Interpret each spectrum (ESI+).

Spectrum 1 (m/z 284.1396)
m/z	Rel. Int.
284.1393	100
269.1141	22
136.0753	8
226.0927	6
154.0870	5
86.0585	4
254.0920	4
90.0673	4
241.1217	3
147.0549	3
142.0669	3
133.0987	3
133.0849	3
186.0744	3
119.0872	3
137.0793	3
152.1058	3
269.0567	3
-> Tentative composition C16H18N3O2+. Retention time: 199 s.

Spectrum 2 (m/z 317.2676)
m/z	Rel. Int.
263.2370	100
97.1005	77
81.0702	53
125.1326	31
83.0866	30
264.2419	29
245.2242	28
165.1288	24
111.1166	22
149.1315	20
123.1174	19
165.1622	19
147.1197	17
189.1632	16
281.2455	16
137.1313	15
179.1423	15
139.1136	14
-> C18H37O4+; most likely C18H36O4 as [M+H]+. No structure assigned. Class: Fatty Acyls. This scan alone may not settle the call. Estimated probability 0.92. Retention time: 306 s.
Peak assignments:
81.0702 C6H9+
97.1005 C7H13+
111.1166 C8H15+
123.1174 C9H15+
125.1326 C9H17+
149.1315 C11H17+
263.2370 C18H31O+ loss of 3 H2O

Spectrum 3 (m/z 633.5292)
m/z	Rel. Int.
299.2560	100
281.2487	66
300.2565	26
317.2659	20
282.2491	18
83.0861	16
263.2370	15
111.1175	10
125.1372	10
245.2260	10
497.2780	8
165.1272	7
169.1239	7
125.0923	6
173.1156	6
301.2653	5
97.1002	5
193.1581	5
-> The ion is C36H73O8+. This scan alone may not settle the call. Retention time: 335 s.

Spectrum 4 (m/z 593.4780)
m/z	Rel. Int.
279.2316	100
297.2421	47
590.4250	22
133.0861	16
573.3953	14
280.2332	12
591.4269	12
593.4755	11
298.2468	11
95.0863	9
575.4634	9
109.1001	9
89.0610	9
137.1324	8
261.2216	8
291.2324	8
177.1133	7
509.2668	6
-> Tentative composition C36H65O6+. Another ion of the same compound would help confirm this. Estimated probability 0.77. Retention time: 382 s.
Peak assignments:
95.0863 C7H11+
137.1324 C10H17+
261.2216 C18H29O+
279.2316 C18H31O2+
291.2324 C19H31O2+
297.2421 C18H33O3+
593.4755 C36H65O6+ precursor

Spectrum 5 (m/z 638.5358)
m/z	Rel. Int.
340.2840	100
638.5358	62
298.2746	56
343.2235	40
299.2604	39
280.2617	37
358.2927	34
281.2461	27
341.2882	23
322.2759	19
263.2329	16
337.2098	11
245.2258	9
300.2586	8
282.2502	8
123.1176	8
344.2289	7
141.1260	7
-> Tentative composition C38H72NO6+. Estimated probability 0.53. Retention time: 401 s.
Peak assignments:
123.1176 C9H15+
245.2258 C18H29+
281.2461 C18H33O2+
298.2746 C18H36NO2+
299.2604 C21H33N+•
340.2840 C20H38NO3+
638.5358 C38H72NO6+ precursor

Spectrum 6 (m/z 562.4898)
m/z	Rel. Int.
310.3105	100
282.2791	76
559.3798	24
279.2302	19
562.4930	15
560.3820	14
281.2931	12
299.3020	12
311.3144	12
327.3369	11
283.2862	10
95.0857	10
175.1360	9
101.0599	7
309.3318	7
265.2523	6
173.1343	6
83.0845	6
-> Low-mass fragments fit 101.0599 C5H9O2+, 95.0857 C7H11+. Retention time: 556 s.

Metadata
Sample origin: Homo sapiens
Acquired on: maXis
Study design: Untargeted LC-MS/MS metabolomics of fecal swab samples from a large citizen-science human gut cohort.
Clinical group: healthy
Extract: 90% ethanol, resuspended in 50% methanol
Material: feces
Project: AmericanGut3K dataset
Accession: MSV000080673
